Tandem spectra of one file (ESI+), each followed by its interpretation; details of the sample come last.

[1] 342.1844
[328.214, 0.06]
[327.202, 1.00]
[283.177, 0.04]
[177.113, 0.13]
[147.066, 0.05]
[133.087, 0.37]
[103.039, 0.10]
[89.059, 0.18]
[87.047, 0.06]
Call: Reads as magnesium adduct ion (MgC18H28N3S+). Confidence 0.64. Eluted at 2.5 min.

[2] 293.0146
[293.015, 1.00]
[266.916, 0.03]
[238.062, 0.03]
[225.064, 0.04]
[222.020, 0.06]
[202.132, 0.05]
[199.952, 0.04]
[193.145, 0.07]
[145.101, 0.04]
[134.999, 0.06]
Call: The ion is C9H10N4NaO2S2+. This ion alone may not settle the call. Eluted at 2.6 min.

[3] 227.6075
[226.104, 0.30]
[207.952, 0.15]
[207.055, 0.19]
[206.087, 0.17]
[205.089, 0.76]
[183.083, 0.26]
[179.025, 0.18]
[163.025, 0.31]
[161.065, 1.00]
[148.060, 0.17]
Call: No formula scored well. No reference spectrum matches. Eluted at 2.7 min.

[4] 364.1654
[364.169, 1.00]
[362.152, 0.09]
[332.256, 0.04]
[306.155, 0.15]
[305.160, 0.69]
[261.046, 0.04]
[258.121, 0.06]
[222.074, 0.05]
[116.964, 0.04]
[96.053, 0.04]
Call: Ion formula probably C21H22N3O3+. Eluted at 2.5 min.

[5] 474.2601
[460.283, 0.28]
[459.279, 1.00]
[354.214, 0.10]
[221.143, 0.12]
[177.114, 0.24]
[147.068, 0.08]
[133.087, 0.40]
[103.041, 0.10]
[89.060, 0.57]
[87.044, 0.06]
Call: By mass alone: 89.060 C4H9O2+, 87.044 C4H7O2+. Often a marker: 89.060 (polyethylene glycol unit); isomers are possible. No formula scored well. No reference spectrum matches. Eluted at 2.8 min.

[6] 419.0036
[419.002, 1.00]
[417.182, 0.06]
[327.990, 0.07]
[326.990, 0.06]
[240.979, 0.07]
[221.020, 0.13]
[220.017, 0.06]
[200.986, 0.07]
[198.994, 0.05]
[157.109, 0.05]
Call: Ion formula probably C12H19Cl3NaO8+. A better scan would help confirm this. Eluted at 2.6 min.

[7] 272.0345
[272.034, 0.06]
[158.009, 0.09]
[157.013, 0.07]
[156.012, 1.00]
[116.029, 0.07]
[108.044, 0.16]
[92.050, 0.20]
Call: Likely sulfamethizole, Cc1nnc(NS(=O)(=O)c2ccc(N)cc2)s1 (C9H10N4O2S2, [M+H]+). Class: Benzene and substituted derivatives. The selected precursor is its M+1 isotope peak. Confidence 0.81. Eluted at 2.7 min.

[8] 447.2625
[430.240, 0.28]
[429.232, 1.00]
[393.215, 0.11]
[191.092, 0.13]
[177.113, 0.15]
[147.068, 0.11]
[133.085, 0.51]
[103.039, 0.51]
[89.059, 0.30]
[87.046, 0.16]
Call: By mass alone: 103.039 C4H7O3+, 89.059 C4H9O2+. Often a marker: 89.059 (polyethylene glycol unit); isomers are possible. No formula scored well. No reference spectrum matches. Eluted at 2.7 min.

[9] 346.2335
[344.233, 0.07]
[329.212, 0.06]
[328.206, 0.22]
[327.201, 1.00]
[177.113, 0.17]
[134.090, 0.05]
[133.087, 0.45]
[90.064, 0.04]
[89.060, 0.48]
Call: Tentatively heptaethylene glycol, OCCOCCOCCOCCOCCOCCOCCO (C14H30O8, [M+NH4]+). The selected precursor is its M+2 isotope peak. Confidence 0.60. Eluted at 2.5 min.

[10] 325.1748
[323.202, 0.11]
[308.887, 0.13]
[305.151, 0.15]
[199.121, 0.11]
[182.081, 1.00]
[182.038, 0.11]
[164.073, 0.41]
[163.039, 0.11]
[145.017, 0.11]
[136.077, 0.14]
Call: C16H25N2O5+; most likely C16H24N2O5 as [M+H]+. No structure assigned. A better scan would help confirm this. Confidence 0.73. Eluted at 2.9 min.
Fragment ions: 182.081: C9H12NO3+ | 163.039: C9H7O3+

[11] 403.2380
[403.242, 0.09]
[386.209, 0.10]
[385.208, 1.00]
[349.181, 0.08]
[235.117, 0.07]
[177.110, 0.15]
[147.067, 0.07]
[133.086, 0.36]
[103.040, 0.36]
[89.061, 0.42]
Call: Reads as magnesium adduct ion (MgC14H36N4O6Na+). A better scan would help confirm this. Confidence 0.70. Eluted at 2.6 min.

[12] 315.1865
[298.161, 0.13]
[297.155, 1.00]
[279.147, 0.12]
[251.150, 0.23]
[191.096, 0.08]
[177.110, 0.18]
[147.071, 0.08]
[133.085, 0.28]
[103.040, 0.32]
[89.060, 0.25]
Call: Reads as magnesium adduct ion (MgC15H31O3S+). Confidence 0.50. Eluted at 2.3 min.

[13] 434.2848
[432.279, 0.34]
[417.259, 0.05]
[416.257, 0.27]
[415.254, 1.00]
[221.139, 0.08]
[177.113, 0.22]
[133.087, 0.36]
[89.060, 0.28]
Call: By mass alone: 89.060 C4H9O2+. Often a marker: 89.060 (polyethylene glycol unit); isomers are possible. No formula scored well. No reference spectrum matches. Eluted at 2.7 min.

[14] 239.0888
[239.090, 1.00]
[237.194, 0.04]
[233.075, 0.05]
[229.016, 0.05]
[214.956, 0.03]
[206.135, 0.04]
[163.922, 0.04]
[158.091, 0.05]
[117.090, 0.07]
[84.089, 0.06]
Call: The ion is C10H16NaO5+. This ion alone may not settle the call. Eluted at 2.8 min.

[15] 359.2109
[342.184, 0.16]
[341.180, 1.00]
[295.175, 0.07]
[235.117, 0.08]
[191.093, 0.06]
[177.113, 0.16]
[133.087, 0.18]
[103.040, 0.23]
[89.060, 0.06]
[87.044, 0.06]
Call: Reads as magnesium adduct ion (MgC17H35O4S+). Confidence 0.81. Eluted at 2.5 min.

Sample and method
Organism: Homo sapiens
Instrument: maXis
Study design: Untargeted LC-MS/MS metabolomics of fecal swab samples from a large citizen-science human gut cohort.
Material: feces
Extract: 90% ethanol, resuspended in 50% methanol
Clinical group: unhealthy (not otherwise specified)
Project: AmericanGut3K dataset
MassIVE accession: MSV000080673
